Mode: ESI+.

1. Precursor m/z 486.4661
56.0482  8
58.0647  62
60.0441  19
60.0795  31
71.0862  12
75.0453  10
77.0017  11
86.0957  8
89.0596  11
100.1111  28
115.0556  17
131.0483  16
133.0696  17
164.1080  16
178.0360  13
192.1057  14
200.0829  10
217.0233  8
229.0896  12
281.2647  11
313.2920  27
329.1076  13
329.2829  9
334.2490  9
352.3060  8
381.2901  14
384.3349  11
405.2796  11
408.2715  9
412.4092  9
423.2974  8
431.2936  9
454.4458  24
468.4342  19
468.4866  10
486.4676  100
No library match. No formula scored well. Small ions: 164.1080 C10H14NO+, 115.0556 C9H7+, 100.1111 C6H14N+, 89.0596 C4H9O2+, 86.0957 C5H12N+, 75.0453 C3H7O2+, 71.0862 C5H11+, 60.0441 C2H6NO+, 58.0647 C3H8N+. RT = 16.9 min

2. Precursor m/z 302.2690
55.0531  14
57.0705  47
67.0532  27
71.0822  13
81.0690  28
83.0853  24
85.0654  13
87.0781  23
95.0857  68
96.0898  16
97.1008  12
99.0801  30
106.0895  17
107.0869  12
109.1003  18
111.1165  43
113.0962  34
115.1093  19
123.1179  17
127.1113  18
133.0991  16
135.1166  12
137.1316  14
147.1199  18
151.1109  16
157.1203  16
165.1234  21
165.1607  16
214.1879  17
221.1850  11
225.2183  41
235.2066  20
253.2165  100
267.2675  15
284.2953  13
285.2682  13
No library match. Tentative formulas, best first: C17H36NO3+ (score 0.63, explains 70%). Under C17H36NO3+: fragment formulas: 253.2165 C16H29O2+, 235.2066 C16H27O+, 151.1109 C10H15O+, 137.1316 C10H17+, 135.1166 C10H15+, 127.1113 C8H15O+, 123.1179 C9H15+, 113.0962 C7H13O+, 111.1165 C8H15+, 109.1003 C8H13+, 107.0869 C8H11+, 99.0801 C6H11O+, 97.1008 C7H13+, 95.0857 C7H11+, 85.0654 C5H9O+, 83.0853 C6H11+, 81.0690 C6H9+, 67.0532 C5H7+, 57.0705 C4H9+, 55.0531 C4H7+. RT = 17.0 min

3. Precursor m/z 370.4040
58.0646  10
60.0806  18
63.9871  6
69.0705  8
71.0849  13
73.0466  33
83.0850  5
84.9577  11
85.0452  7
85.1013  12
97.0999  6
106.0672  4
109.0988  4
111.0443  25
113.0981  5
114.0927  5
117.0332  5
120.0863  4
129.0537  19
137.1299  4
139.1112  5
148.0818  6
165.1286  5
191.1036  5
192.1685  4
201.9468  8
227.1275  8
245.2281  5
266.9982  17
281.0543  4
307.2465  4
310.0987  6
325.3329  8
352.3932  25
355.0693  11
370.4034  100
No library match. No formula scored well. Losses from the precursor: H2O to 352.3932. Small ions: 165.1286 C11H17O+, 114.0927 C6H12NO+, 85.1013 C6H13+, 83.0850 C6H11+, 71.0849 C5H11+, 69.0705 C5H9+, 60.0806 C3H10N+, 58.0646 C3H8N+. RT = 16.9 min

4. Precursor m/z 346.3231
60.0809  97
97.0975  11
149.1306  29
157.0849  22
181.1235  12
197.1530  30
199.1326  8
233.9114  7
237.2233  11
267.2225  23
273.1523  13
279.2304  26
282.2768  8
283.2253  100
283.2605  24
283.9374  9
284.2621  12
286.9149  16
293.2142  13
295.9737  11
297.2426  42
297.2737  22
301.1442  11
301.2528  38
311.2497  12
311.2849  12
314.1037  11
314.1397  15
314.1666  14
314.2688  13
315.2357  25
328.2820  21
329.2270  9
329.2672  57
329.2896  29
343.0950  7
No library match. No formula scored well. Losses from the precursor: H2O + NH3 to 311.2849. Small ions: 60.0809 C3H10N+. RT = 16.9 min

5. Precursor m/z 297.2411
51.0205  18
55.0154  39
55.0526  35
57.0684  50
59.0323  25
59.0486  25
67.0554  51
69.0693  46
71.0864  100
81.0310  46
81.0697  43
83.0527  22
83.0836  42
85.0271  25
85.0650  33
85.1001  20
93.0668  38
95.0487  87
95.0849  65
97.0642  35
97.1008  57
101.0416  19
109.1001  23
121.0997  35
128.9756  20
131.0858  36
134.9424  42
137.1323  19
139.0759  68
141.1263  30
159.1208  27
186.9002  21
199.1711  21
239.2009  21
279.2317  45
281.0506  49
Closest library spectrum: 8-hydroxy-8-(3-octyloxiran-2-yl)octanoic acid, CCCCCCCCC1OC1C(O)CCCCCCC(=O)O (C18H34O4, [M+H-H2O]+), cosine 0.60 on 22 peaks; too weak to name it. No formula scored well. Small ions: 137.1323 C10H17+, 97.1008 C7H13+, 85.1001 C6H13+, 81.0697 C6H9+, 71.0864 C5H11+, 69.0693 C5H9+, 67.0554 C5H7+, 59.0486 C3H7O+. RT = 17.0 min

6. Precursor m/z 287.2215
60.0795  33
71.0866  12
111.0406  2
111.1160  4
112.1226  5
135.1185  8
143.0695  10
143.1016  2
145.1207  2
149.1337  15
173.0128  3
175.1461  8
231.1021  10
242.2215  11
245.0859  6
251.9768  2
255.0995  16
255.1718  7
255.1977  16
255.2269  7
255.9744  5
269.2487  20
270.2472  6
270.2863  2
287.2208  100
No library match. No formula scored well. Small ions: 111.1160 C8H15+, 71.0866 C5H11+. RT = 17.0 min

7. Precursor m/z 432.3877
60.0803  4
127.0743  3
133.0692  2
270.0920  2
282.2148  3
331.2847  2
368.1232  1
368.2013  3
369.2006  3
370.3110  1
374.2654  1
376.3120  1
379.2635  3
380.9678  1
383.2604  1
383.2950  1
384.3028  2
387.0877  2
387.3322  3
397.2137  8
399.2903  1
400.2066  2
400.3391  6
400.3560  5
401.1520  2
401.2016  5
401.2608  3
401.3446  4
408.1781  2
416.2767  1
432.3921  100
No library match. No formula scored well. Losses from the precursor: CH5N to 401.3446. Small ions: 60.0803 C3H10N+. RT = 17.0 min

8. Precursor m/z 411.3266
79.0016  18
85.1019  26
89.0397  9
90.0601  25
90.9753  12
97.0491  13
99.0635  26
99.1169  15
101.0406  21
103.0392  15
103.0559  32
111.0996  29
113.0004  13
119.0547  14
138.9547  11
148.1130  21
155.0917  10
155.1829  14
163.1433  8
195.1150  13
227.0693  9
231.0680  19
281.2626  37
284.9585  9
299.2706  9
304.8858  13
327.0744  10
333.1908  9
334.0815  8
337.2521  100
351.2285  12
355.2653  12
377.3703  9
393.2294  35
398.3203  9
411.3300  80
Tentative composition C28H43O2+. Some main peaks are unassigned, so the spectrum may be mixed. RT = 16.9 min

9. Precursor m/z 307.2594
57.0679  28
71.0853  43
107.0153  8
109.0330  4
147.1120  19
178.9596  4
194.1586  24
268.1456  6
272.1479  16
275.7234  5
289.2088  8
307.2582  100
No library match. No formula scored well. Small ions: 147.1120 C6H15N2O2+, 71.0853 C5H11+. RT = 17.0 min

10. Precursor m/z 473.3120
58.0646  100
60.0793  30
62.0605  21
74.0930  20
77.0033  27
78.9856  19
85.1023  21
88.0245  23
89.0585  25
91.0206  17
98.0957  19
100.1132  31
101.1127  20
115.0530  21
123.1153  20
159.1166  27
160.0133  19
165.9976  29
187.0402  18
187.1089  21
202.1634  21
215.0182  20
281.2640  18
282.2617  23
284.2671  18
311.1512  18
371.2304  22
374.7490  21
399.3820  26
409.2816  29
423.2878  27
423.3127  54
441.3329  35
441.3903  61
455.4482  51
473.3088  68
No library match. No formula scored well. Small ions: 159.1166 C12H15+, 100.1132 C6H14N+, 98.0957 C6H12N+, 85.1023 C6H13+, 62.0605 C2H8NO+, 58.0646 C3H8N+. RT = 17.0 min

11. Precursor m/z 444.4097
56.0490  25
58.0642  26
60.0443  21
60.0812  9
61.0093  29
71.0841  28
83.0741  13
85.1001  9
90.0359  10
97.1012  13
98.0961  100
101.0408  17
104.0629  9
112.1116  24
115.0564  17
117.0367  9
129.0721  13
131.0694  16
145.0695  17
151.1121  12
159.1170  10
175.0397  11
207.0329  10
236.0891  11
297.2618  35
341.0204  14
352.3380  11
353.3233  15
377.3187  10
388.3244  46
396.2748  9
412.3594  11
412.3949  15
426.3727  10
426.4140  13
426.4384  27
Tentative composition C26H54NO4+. This scan alone may not settle the call. RT = 17.0 min

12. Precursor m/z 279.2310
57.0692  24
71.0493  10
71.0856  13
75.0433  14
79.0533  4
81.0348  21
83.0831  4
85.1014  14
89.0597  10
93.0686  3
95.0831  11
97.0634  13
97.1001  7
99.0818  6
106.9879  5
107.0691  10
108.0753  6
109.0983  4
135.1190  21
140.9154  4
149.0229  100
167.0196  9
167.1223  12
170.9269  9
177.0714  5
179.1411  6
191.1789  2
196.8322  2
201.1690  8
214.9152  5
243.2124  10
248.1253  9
Tentative composition C16H32NaO2+. Another ion of the same compound would help confirm this. RT = 16.9 min

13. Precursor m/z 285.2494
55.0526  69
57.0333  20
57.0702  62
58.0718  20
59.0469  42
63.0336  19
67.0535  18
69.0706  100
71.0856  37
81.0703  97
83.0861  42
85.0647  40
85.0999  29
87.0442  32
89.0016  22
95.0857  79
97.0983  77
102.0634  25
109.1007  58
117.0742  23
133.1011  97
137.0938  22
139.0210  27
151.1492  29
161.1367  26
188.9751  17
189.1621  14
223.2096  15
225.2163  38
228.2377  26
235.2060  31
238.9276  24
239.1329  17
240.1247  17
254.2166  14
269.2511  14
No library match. No formula scored well. Small ions: 83.0861 C6H11+, 81.0703 C6H9+, 71.0856 C5H11+, 69.0706 C5H9+, 57.0702 C4H9+, 57.0333 C3H5O+. RT = 16.9 min

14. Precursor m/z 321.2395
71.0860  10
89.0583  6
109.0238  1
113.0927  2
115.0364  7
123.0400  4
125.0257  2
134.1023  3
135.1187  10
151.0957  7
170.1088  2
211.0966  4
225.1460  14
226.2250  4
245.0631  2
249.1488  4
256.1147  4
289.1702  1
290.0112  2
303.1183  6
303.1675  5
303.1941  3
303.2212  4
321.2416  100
Tentative composition C18H34NaO3+. Another ion of the same compound would help confirm this. RT = 16.9 min

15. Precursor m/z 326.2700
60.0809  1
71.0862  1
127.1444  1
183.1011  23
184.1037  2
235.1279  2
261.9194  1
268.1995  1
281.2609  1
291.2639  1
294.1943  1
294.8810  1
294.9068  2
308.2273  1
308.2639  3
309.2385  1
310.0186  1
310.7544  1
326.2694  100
Tentative composition C19H36NO3+. RT = 17.0 min.
Peak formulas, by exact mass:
60.0809 C3H10N+
71.0862 C5H11+
183.1011 C10H15O3+ loss of C9H21N
326.2694 C19H36NO3+ precursor

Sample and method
Instrument: 6545 Q-TOF LC/MS
Run type: blank
Data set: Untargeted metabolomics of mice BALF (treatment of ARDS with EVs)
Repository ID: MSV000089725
